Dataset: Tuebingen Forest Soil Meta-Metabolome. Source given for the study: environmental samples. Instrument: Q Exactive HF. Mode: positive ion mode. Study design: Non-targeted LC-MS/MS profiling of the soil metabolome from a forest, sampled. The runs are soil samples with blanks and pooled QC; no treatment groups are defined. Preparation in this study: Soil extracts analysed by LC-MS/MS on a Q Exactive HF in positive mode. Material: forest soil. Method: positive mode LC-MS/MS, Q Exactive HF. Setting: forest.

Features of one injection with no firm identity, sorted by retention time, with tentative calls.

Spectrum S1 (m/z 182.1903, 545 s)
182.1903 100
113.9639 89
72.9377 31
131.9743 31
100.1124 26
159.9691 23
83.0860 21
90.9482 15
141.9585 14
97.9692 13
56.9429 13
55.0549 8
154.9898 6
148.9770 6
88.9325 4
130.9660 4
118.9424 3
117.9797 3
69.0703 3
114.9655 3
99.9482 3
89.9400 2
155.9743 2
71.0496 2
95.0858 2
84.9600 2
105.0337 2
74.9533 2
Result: Tentative composition C12H24N+. Some main peaks are unassigned, so the spectrum may be mixed.

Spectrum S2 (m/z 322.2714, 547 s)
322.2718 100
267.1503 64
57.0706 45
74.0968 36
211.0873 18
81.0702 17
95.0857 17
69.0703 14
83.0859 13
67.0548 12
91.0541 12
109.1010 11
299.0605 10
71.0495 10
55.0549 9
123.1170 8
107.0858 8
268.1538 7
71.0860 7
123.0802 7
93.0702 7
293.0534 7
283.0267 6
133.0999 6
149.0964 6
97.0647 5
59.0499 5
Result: Small ions: 95.0857 C7H11+, 83.0859 C6H11+, 81.0702 C6H9+, 74.0968 C4H12N+, 69.0703 C5H9+. Formula: undetermined. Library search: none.

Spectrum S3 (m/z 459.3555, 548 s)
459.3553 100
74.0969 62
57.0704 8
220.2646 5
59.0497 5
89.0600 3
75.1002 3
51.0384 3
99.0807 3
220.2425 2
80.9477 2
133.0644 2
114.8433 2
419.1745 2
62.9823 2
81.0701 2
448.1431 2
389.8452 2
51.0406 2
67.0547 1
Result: Small ions: 89.0600 C4H9O2+, 74.0969 C4H12N+, 59.0497 C3H7O+, 57.0704 C4H9+. Formula: undetermined. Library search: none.

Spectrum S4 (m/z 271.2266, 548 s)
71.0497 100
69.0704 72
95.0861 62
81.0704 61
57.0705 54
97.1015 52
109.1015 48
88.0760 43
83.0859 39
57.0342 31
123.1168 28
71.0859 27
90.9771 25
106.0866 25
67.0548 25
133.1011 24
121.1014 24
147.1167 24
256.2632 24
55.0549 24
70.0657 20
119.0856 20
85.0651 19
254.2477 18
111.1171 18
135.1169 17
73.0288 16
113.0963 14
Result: Small ions: 95.0861 C7H11+, 81.0704 C6H9+, 71.0497 C4H7O+, 69.0704 C5H9+, 57.0705 C4H9+. Formula: undetermined. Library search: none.

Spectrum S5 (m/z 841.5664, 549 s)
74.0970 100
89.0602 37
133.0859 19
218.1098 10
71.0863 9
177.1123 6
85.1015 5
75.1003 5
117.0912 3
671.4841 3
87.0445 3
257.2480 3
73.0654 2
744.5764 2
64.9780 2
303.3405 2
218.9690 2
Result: Small ions: 133.0859 C6H13O3+, 89.0602 C4H9O2+, 85.1015 C6H13+, 74.0970 C4H12N+. Commonly read as 133.0859 (polyethylene glycol unit), 89.0602 (polyethylene glycol unit), though other structures fit. Formula: undetermined. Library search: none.

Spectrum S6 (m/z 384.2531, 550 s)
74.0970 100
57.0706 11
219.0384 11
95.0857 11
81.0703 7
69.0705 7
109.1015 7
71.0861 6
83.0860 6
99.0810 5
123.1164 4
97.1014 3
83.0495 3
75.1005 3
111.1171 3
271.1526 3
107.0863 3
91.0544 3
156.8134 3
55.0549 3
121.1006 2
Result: Fragments: 95.0857 C7H11+, 74.0970 C4H12N+, 57.0706 C4H9+. Tentative composition C24H34NO3+. Confidence 0.80.

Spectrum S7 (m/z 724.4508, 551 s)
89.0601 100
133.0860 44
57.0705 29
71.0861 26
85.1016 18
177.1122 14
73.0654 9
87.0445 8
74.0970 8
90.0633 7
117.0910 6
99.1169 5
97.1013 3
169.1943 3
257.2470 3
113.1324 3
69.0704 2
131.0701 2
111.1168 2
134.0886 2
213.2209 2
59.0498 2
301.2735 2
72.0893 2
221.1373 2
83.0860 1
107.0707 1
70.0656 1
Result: Fragments: 133.0860 C6H13O3+, 89.0601 C4H9O2+. Tentatively CCCCCCCCCCCCOCCOCCOCCOCCOCCOCCOCCOCCOCCOCCOS(=O)(=O)O or a related isomer (C32H66O14S, [M+NH4]+). Class: Organic sulfuric acids and derivatives. Confidence 0.61.
Ranked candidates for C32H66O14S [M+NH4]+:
- CCCCCCCCCCCCOCCOCCOCCOCCOCCOCCOCCOCCOCCOCCOS(=O)(=O)O (0.61)
- none of these (0.39)

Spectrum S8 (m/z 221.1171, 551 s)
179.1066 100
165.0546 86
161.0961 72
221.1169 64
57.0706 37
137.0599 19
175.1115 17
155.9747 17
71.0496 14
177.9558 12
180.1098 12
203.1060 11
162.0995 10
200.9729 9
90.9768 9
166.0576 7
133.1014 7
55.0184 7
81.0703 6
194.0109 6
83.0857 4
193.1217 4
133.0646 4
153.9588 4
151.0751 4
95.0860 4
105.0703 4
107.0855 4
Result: Losses from the precursor: C2H2O to 179.1066, CH2O2 to 175.1115, C4H8 to 165.0546, C2H4O2 to 161.0961. Peaks explained: 179.1066 C11H15O2+, 165.0546 C9H9O3+. Likely formula C13H16O3 ([M+H]+, ion C13H17O3+). Confidence 0.76.
Ranked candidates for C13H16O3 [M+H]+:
- 1-(5-Acetyl-2-hydroxyphenyl)-3-methylbutan-1-one, CC(=O)c1ccc(O)c(C(=O)CC(C)C)c1 (0.10)
- 7-tert-butyl-1-oxaspiro[4.5]deca-6,9-diene-2,8-dione, CC(C)(C)C1=CC2(C=CC1=O)CCC(=O)O2 (0.03)
- none of these (0.87)

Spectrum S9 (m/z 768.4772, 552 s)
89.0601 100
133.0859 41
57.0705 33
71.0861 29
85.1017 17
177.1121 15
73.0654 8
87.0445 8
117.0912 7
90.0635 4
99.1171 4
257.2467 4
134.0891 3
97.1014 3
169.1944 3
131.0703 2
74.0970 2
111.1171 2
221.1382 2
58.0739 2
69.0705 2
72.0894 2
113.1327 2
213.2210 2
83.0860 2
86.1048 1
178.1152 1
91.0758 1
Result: Tentative composition C34H74NO15S+. Confidence 0.58.
Ranked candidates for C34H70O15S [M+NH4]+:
- CCCCCCCCCCCCOCCOCCOCCOCCOCCOCCOCCOCCOCCOCCOCCOS(=O)(=O)O (0.49)
- none of these (0.51)

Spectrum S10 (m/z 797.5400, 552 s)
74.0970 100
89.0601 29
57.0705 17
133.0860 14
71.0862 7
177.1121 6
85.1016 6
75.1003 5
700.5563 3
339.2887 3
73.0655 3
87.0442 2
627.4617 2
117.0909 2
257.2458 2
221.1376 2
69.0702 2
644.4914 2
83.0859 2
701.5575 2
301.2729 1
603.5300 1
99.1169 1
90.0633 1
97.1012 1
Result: Small ions: 133.0860 C6H13O3+, 89.0601 C4H9O2+, 74.0970 C4H12N+, 71.0862 C5H11+, 57.0705 C4H9+. Commonly read as 89.0601 (polyethylene glycol unit), though other structures fit. Formula: undetermined. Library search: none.

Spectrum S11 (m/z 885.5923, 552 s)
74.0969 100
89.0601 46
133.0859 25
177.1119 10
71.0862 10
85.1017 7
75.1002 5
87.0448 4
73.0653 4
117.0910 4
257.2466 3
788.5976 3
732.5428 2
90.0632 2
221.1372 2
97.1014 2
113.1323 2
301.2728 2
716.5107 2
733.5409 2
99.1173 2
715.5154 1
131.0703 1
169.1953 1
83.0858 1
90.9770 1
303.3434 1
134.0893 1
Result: Small ions: 133.0859 C6H13O3+, 89.0601 C4H9O2+, 85.1017 C6H13+, 74.0969 C4H12N+, 71.0862 C5H11+. Commonly read as 133.0859 (polyethylene glycol unit), 89.0601 (polyethylene glycol unit), though other structures fit. Formula: undetermined. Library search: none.

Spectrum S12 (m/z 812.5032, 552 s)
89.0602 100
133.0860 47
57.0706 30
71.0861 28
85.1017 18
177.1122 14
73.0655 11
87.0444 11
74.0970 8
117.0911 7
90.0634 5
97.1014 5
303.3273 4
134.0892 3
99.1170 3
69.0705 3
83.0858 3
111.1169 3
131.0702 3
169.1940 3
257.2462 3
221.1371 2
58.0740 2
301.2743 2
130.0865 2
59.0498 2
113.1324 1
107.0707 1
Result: Fragments: 133.0860 C6H13O3+, 89.0602 C4H9O2+, 71.0861 C5H11+, 57.0706 C4H9+. Tentatively CCCCCCCCCCCCOCCOCCOCCOCCOCCOCCOCCOCCOCCOCCOCCOCCOS(=O)(=O)O or a related isomer (C36H74O16S, [M+NH4]+). Confidence 0.53.
Ranked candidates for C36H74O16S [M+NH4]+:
- CCCCCCCCCCCCOCCOCCOCCOCCOCCOCCOCCOCCOCCOCCOCCOCCOS(=O)(=O)O (0.53)
- none of these (0.47)

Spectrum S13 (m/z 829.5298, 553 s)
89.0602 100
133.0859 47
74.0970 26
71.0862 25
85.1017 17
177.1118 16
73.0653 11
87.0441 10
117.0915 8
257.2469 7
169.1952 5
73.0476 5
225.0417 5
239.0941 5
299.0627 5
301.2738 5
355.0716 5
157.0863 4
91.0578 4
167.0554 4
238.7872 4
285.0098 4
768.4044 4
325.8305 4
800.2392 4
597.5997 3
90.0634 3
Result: Small ions: 133.0859 C6H13O3+, 89.0602 C4H9O2+, 85.1017 C6H13+, 74.0970 C4H12N+, 71.0862 C5H11+. Commonly read as 133.0859 (polyethylene glycol unit), 89.0602 (polyethylene glycol unit), though other structures fit. Formula: undetermined. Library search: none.

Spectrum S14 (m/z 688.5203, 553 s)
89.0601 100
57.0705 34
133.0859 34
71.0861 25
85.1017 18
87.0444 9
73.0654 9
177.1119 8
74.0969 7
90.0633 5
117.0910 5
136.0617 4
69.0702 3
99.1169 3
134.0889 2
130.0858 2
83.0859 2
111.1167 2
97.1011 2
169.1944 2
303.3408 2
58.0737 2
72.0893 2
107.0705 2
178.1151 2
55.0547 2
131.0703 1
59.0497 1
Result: Assigned ions: 89.0601 C4H9O2+, 57.0705 C4H9+. Tentatively CCCCCCCCCCCCOCCOCCOCCOCCOCCOCCOCCOCCOCCOCCOCCO or a related isomer (C34H70O12, [M+NH4]+). Class: Organooxygen compounds. Confidence 0.57.
Ranked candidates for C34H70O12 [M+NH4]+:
- CCCCCCCCCCCCOCCOCCOCCOCCOCCOCCOCCOCCOCCOCCOCCO (0.57)
- none of these (0.43)

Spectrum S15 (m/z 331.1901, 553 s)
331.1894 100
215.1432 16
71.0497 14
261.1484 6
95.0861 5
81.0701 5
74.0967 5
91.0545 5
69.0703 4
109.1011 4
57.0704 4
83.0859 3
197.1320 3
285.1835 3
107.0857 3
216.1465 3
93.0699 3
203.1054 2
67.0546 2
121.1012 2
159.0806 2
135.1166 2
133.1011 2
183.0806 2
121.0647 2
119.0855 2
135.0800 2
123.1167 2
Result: Small ions: 95.0861 C7H11+, 91.0545 C7H7+, 81.0701 C6H9+, 74.0967 C4H12N+, 71.0497 C4H7O+. Commonly read as 91.0545 (benzyl or tropylium), though other structures fit. Formula: undetermined. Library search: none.

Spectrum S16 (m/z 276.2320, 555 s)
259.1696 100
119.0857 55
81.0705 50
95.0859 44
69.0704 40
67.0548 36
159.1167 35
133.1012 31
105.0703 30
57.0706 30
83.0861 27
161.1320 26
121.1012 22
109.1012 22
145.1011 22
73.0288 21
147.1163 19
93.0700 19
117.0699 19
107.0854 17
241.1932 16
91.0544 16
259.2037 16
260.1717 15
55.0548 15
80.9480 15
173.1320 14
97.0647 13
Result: Fragments: 119.0857 C9H11+, 95.0859 C7H11+, 81.0705 C6H9+, 69.0704 C5H9+. Tentative composition C18H30NO+. Confidence 0.57.

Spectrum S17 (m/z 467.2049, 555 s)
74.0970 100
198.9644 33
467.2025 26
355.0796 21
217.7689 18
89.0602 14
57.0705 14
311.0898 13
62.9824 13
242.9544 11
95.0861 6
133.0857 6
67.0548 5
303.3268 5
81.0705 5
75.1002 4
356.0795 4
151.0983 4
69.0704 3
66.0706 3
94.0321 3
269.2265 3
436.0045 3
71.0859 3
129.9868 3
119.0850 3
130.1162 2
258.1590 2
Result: Small ions: 95.0861 C7H11+, 89.0602 C4H9O2+, 74.0970 C4H12N+, 67.0548 C5H7+, 57.0705 C4H9+. Formula: undetermined. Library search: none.

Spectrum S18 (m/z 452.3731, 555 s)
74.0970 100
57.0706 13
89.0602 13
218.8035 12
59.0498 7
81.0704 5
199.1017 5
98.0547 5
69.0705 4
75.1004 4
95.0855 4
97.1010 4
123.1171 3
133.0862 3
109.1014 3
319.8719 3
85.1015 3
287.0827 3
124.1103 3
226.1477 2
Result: Assigned ions: 59.0498 C3H7O+, 57.0706 C4H9+. Tentative composition C27H50NO4+. Confidence 0.81.

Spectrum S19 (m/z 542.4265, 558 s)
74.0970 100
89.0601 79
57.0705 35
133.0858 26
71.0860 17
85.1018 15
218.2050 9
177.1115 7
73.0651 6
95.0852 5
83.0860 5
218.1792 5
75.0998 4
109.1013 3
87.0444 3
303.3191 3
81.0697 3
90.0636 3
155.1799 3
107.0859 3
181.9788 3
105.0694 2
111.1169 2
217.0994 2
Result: Peaks explained: 133.0858 C6H13O3+, 89.0601 C4H9O2+, 85.1018 C6H13+, 73.0651 C4H9O+, 71.0860 C5H11+, 57.0705 C4H9+. Tentative composition C27H60NO9+. Class: Organooxygen compounds. Confidence 0.80.
